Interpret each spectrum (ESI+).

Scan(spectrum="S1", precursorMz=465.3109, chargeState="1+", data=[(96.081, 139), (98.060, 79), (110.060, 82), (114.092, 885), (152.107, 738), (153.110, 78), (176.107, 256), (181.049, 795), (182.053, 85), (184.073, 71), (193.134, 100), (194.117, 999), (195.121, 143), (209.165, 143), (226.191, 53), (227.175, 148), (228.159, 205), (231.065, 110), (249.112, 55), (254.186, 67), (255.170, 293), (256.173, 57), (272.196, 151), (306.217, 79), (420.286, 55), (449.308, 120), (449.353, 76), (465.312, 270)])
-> By mass alone: 114.092 C6H12NO+, 110.060 C6H8NO+, 98.060 C5H8NO+, 96.081 C6H10N+. It comes off at 2.5 min.

Scan(spectrum="S2", precursorMz=582.4222, chargeState="1+", data=[(96.081, 107, "C6H10N+"), (113.108, 44, "C6H13N2+"), (114.092, 999, "C6H12NO+"), (115.095, 61), (131.118, 44, "C6H15N2O+"), (181.049, 32), (208.133, 100, "C12H18NO2+"), (209.165, 157, "C12H21N2O+"), (226.191, 86, "C12H24N3O+"), (227.175, 230, "C12H23N2O2+"), (228.159, 228, "C12H22NO3+"), (229.163, 31), (244.202, 77, "C12H26N3O2+"), (322.248, 99, "C18H32N3O2+"), (339.275, 75, "C18H35N4O2+"), (340.257, 108), (341.241, 126, "C13H33N4O6+"), (342.245, 30), (357.286, 65, "C18H37N4O3+"), (435.334, 60, "C24H43N4O3+"), (453.345, 46, "C24H45N4O4+"), (548.417, 135), (549.420, 29), (564.411, 249, "C30H54N5O5+ loss of H2O"), (565.414, 123), (566.427, 418), (567.430, 91), (582.422, 166, "precursor")])
-> Ion formula probably C30H56N5O6+. It comes off at 2.6 min.

Scan(spectrum="S3", precursorMz=343.1017, chargeState="1+", data=[(81.034, 71, "C5H5O+"), (85.029, 38), (95.050, 13), (96.081, 14), (97.029, 27), (99.044, 17), (109.029, 44, "C6H5O2+"), (114.091, 196), (115.095, 19), (123.044, 24), (127.039, 16), (137.060, 15), (140.047, 63), (155.070, 55, "C8H11O3+"), (163.075, 15), (171.065, 21), (177.091, 19), (181.049, 999, "C9H9O4+"), (182.053, 127), (193.049, 11), (199.060, 35), (228.159, 14), (237.091, 23), (279.101, 19), (297.112, 42), (298.115, 12), (325.091, 75, "C15H17O8+ loss of H2O"), (326.095, 15)])
-> [M+H-H2O]+ of C15H20O10; a weak lead is COc1cc(C(=O)OCC2OC(O)C(O)C(O)C2O)cc(OC)c1O or something close to it. Class: Tannins. It comes off at 2.6 min.
Ranked candidates for C15H20O10 [M+H-H2O]+: COc1cc(C(=O)OCC2OC(O)C(O)C(O)C2O)cc(OC)c1O 57% | Benzoic acid + 1O, 2MeO, O-Hex, COc1cc(C(=O)OC2OC(CO)C(O)C(O)C2O)cc(OC)c1O 5% | other 38%

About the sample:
Study organism: Bike
Mass spectrometer: Q Exactive
Study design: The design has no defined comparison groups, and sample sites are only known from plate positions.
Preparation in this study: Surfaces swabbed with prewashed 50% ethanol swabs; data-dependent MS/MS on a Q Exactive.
Setting: bike and helmet surfaces
Material: swab of bike, helmet or lock surface
Extract: 50% ethanol swab
Dataset: Wide MS Course Human Habitat Group 1
